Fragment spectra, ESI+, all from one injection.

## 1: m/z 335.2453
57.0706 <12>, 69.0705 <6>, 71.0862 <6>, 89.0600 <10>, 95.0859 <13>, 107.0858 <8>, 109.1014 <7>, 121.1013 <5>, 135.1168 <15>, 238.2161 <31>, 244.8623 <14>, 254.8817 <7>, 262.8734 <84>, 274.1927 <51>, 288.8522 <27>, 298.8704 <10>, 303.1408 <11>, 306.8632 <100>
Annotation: Fragments with one fitting formula: 135.1168 C10H15+, 121.1013 C9H13+, 109.1014 C8H13+, 107.0858 C8H11+, 95.0859 C7H11+, 89.0600 C4H9O2+, 71.0862 C5H11+, 69.0705 C5H9+. Eluted at 39.8 min.

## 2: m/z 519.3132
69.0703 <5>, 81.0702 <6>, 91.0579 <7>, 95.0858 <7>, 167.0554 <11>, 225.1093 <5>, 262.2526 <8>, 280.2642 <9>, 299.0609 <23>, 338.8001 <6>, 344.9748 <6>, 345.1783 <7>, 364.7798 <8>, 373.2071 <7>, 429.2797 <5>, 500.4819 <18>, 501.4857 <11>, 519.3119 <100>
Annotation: Reads as siloxane background ion. A better scan would help confirm this. Eluted at 40.0 min.

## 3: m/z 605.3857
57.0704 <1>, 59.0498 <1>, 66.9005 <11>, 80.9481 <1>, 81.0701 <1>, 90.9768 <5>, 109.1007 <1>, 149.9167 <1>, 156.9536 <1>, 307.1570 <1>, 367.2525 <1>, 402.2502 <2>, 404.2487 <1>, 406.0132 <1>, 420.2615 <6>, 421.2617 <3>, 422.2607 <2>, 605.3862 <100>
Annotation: Fragments with one fitting formula: 81.0701 C6H9+, 59.0498 C3H7O+, 57.0704 C4H9+. Eluted at 39.8 min.

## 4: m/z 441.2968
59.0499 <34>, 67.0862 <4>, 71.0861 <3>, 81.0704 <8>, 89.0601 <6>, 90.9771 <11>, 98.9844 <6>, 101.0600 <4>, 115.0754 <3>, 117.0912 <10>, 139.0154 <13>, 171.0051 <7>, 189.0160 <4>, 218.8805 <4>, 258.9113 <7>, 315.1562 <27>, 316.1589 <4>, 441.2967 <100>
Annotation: [M+Na]+ of C26H42O4; a weak lead is Diisononyl phthalate, CC(C)CCCCCCOC(=O)c1ccccc1C(=O)OCCCCCCC(C)C or something close to it. Eluted at 39.8 min.
Fragment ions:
  59.0499 C3H7O+
  71.0861 C5H11+
  81.0704 C6H9+
  101.0600 C5H9O2+
  115.0754 C6H11O2+
  117.0912 C6H13O2+
  189.0160 C8H6NaO4+
  441.2967 precursor
Structure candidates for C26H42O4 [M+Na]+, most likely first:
  Diisononyl phthalate, CC(C)CCCCCCOC(=O)c1ccccc1C(=O)OCCCCCCC(C)C: 0.56
  Dinonyl phthalate, CCCCCCCCCOC(=O)c1ccccc1C(=O)OCCCCCCCCC: 0.08
  Bis(3,5,5-trimethylhexyl) phthalate, CC(CCOC(=O)c1ccccc1C(=O)OCCC(C)CC(C)(C)C)CC(C)(C)C: 0.07
  other: 0.29

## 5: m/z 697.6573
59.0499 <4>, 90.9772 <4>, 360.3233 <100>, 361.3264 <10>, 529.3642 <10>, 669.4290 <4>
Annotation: Tentative composition C44H86N2NaO2+. Eluted at 39.7 min.

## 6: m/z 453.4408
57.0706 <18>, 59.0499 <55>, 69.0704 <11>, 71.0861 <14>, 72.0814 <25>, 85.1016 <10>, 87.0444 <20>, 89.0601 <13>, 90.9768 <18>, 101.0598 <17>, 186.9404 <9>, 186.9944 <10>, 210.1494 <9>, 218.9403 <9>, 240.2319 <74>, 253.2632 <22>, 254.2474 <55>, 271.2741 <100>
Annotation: Likely formula C28H56N2O2 ([M+H]+, ion C28H57N2O2+). Eluted at 39.8 min.
Fragment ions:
  57.0706 C4H9+
  59.0499 C3H7O+
  69.0704 C5H9+
  71.0861 C5H11+
  72.0814 C4H10N+
  85.1016 C6H13+
  87.0444 C4H7O2+
  101.0598 C5H9O2+
  210.1494 C12H20NO2+
  240.2319 C15H30NO+
Structure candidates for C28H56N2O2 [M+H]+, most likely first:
  CCCCCCCCCCCC(=O)NCCCN(C)C(=O)CCCCCCCCCCC (in silico): 0.05
  N-[4-(dodecanoylamino)butyl]dodecanamide, CCCCCCCCCCCC(=O)NCCCCNC(=O)CCCCCCCCCCC: 0.05
  other: 0.90

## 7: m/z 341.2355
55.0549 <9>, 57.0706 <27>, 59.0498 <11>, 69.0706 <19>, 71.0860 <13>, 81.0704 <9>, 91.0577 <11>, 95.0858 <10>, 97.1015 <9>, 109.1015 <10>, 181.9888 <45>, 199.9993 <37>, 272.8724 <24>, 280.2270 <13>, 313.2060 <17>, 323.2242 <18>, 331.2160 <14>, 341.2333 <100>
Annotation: Mass differences fit C2H4 to 313.2060. Fragments with one fitting formula: 109.1015 C8H13+, 97.1015 C7H13+, 95.0858 C7H11+, 81.0704 C6H9+, 71.0860 C5H11+, 59.0498 C3H7O+, 55.0549 C4H7+. Eluted at 40.0 min.

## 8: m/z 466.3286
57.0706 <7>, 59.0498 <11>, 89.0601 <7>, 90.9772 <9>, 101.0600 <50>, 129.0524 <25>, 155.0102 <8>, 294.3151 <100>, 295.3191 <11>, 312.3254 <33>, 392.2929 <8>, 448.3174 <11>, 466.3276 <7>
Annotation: Ion formula C23H49NO6P+; adduct and structure open. Eluted at 39.8 min.

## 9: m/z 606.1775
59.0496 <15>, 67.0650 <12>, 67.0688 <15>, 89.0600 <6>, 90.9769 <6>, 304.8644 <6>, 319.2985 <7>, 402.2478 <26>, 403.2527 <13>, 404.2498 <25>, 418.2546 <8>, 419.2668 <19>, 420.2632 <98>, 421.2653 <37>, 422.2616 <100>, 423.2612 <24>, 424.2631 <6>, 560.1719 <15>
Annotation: Fragments with one fitting formula: 89.0600 C4H9O2+, 59.0496 C3H7O+. Eluted at 39.7 min.

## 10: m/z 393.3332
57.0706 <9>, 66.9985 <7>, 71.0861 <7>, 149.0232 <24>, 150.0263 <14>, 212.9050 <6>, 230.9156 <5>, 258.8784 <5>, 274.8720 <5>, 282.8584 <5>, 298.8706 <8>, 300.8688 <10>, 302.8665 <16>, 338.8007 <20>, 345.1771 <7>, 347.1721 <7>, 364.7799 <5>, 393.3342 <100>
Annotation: Tentative composition C23H46NaO3+. Eluted at 39.7 min.

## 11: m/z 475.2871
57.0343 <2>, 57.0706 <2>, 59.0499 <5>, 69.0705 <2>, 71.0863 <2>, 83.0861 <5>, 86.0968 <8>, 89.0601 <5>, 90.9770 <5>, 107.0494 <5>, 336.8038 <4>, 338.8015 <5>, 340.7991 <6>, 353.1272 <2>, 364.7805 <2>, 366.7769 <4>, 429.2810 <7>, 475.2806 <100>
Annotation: Fragments with one fitting formula: 107.0494 C7H7O+, 89.0601 C4H9O2+, 86.0968 C5H12N+, 83.0861 C6H11+, 71.0863 C5H11+, 69.0705 C5H9+. Eluted at 39.8 min.

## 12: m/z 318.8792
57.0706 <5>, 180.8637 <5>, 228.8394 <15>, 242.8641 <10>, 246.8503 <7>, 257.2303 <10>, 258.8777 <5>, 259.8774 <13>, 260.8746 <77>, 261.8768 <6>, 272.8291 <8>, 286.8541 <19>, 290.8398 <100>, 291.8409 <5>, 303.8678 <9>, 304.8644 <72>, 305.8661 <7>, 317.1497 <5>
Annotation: Reads as inorganic or metal-containing ion. Eluted at 39.7 min.

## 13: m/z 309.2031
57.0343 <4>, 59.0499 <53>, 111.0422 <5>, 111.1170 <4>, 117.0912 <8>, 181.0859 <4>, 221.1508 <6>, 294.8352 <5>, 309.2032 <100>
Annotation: [M+Na]+ of C16H30O4; a weak lead is 2,2,4-Trimethyl-1,3-pentadienol diisobutyrate, CC(C)C(=O)OCC(C)(C)C(OC(=O)C(C)C)C(C)C or something close to it. Eluted at 39.9 min.
Fragment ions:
  57.0343 C3H5O+
  59.0499 C3H7O+
  111.0422 C4H8NaO2+ (C12H22O2 lost)
  111.1170 C8H15+ (C8H15NaO4 lost)
  117.0912 C6H13O2+ (C10H17NaO2 lost)
  221.1508 C12H22NaO2+ (C4H8O2 lost)
  309.2032 precursor
Structure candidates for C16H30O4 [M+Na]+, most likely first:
  2,2,4-Trimethyl-1,3-pentadienol diisobutyrate, CC(C)C(=O)OCC(C)(C)C(OC(=O)C(C)C)C(C)C: 0.30
  other: 0.70

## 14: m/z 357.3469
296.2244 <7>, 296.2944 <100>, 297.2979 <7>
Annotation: Tentative composition C21H45N2O2+. Eluted at 40.0 min.

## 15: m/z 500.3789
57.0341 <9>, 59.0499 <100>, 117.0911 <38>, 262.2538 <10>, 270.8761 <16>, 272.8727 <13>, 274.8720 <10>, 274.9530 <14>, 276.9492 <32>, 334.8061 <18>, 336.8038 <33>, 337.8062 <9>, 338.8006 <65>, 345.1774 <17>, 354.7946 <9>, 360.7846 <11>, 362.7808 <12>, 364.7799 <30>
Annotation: Ion formula C24H54NO9+; adduct and structure open. Another ion of the same compound would help confirm this. Some main peaks are unassigned, so the spectrum may be mixed. Eluted at 40.0 min.

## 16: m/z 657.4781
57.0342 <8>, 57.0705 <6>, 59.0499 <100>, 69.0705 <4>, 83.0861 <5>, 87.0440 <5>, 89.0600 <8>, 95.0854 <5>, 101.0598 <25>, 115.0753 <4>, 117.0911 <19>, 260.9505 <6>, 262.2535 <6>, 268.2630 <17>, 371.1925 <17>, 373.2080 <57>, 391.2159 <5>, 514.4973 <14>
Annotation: [M+H]+ of C33H68O12, probably PPG (11), CC(O)COC(C)COC(C)COC(C)COC(C)COC(C)COC(C)COC(C)COC(C)COC(C)COC(C)CO. Eluted at 39.9 min.
Fragment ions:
  57.0342 C3H5O+
  57.0705 C4H9+
  59.0499 C3H7O+
  69.0705 C5H9+
  83.0861 C6H11+
  87.0440 C4H7O2+
  89.0600 C4H9O2+ from *COC(C)CO
  95.0854 C7H11+
  101.0598 C5H9O2+
  115.0753 C6H11O2+
  117.0911 C6H13O2+
  371.1925 C15H31O10+
  373.2080 C15H33O10+
Structure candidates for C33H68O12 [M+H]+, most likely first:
  PPG (11), CC(O)COC(C)COC(C)COC(C)COC(C)COC(C)COC(C)COC(C)COC(C)COC(C)COC(C)CO: 0.85
  other: 0.15

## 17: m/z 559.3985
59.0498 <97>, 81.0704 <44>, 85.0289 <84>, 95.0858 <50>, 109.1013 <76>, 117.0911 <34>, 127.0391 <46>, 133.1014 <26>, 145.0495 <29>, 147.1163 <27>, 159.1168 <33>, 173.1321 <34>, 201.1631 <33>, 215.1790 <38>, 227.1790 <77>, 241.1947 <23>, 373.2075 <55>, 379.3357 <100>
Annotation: Ion formula C34H55O6+; adduct and structure open. Likely class: Steroids and steroid derivatives. Eluted at 40.0 min.
Fragment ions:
  59.0498 C3H7O+
  81.0704 C6H9+
  85.0289 C4H5O2+
  95.0858 C7H11+
  109.1013 C8H13+
  117.0911 C6H13O2+
  127.0391 C6H7O3+
  133.1014 C10H13+
  145.0495 C6H9O4+
  147.1163 C11H15+
  159.1168 C12H15+
  173.1321 C13H17+
  215.1790 C16H23+

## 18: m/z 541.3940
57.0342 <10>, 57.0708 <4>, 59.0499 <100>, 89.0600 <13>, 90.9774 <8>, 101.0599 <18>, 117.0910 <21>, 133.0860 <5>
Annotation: [M+H]+ of C27H56O10; best candidate, uncertain: PPG (9), CC(O)COC(C)COC(C)COC(C)COC(C)COC(C)COC(C)COC(C)COC(C)CO. Likely class: Organooxygen compounds. Eluted at 40.0 min.
Fragment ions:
  57.0342 C3H5O+
  57.0708 C4H9+
  59.0499 C3H7O+
  89.0600 C4H9O2+
  101.0599 C5H9O2+
  117.0910 C6H13O2+
  133.0860 C6H13O3+
Structure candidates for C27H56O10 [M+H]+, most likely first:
  PPG (9), CC(O)COC(C)COC(C)COC(C)COC(C)COC(C)COC(C)COC(C)COC(C)CO: 0.62
  other: 0.38

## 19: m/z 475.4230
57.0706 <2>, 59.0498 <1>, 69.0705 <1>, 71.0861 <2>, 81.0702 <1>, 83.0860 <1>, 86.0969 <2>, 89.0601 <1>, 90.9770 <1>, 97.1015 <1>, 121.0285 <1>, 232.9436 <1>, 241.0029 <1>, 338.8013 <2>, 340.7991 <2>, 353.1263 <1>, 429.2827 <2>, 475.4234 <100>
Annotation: Likely formula C28H56N2O2 ([M+Na]+, ion C28H56N2NaO2+). Likely class: Fatty Acyls. Another ion of the same compound would help confirm this. Eluted at 39.7 min.
Fragment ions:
  57.0706 C4H9+
  59.0498 C3H7O+
  69.0705 C5H9+
  71.0861 C5H11+
  81.0702 C6H9+
  83.0860 C6H11+
  86.0969 C5H12N+
  97.1015 C7H13+
  475.4234 precursor

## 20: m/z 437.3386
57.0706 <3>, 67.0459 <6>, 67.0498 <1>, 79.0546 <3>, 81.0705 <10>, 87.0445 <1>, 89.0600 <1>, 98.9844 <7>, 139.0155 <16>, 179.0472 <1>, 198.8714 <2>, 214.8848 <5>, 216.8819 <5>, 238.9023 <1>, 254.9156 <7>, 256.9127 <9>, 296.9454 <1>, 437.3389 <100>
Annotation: Fragments with one fitting formula: 89.0600 C4H9O2+, 87.0445 C4H7O2+, 81.0705 C6H9+, 79.0546 C6H7+. Eluted at 40.0 min.

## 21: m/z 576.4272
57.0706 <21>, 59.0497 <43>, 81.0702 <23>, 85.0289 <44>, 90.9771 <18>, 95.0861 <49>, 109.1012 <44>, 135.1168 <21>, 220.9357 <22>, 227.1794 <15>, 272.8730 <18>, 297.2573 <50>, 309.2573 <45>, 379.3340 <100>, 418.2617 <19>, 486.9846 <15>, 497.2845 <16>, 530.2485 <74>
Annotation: Fragments with one fitting formula: 135.1168 C10H15+, 109.1012 C8H13+, 95.0861 C7H11+, 85.0289 C4H5O2+, 81.0702 C6H9+, 59.0497 C3H7O+. Eluted at 39.8 min.

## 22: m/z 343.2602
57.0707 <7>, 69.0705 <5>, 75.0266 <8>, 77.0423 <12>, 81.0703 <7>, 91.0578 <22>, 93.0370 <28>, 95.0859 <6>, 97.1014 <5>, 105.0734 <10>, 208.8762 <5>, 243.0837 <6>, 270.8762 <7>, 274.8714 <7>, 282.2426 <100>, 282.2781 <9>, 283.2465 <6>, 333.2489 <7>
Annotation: Tentative composition C18H35N2O4+. Eluted at 39.9 min.
Fragment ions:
  57.0707 C4H9+
  69.0705 C5H9+
  81.0703 C6H9+
  95.0859 C7H11+
  97.1014 C7H13+
  282.2426 C17H32NO2+ (CH3NO2 lost)

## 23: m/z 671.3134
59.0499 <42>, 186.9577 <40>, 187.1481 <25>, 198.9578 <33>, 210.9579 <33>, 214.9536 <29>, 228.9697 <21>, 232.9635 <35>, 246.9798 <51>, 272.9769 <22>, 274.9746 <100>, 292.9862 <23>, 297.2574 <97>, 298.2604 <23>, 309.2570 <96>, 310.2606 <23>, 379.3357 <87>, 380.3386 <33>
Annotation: Unknown. Eluted at 39.9 min.

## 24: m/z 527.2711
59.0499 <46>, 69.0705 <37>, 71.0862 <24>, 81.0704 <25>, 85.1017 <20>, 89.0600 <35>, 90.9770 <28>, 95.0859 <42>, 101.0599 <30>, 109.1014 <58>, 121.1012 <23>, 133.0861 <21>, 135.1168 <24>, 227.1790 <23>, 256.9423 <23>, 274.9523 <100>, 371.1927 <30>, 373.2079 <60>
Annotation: Fragments with one fitting formula: 135.1168 C10H15+, 133.0861 C6H13O3+, 121.1012 C9H13+, 109.1014 C8H13+, 101.0599 C5H9O2+, 95.0859 C7H11+, 89.0600 C4H9O2+, 85.1017 C6H13+, 81.0704 C6H9+, 71.0862 C5H11+, 69.0705 C5H9+. Eluted at 40.0 min.

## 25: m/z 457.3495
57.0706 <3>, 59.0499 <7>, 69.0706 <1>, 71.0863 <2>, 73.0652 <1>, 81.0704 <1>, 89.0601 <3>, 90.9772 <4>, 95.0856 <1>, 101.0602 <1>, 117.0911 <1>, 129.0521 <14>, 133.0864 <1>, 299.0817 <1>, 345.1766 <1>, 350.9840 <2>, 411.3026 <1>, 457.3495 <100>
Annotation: Fragments with one fitting formula: 133.0864 C6H13O3+, 117.0911 C6H13O2+, 101.0602 C5H9O2+, 95.0856 C7H11+, 89.0601 C4H9O2+, 81.0704 C6H9+, 73.0652 C4H9O+, 71.0863 C5H11+, 57.0706 C4H9+. Eluted at 39.8 min.

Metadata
Species: Bathymodiolus brooksi
Acquired on: Q Exactive
Preparation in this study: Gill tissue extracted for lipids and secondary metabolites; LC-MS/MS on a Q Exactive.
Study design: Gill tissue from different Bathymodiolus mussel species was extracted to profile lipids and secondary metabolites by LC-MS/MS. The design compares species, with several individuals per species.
Run details: material: gill tissue
Dataset: Bathymodiolus comp
Accession: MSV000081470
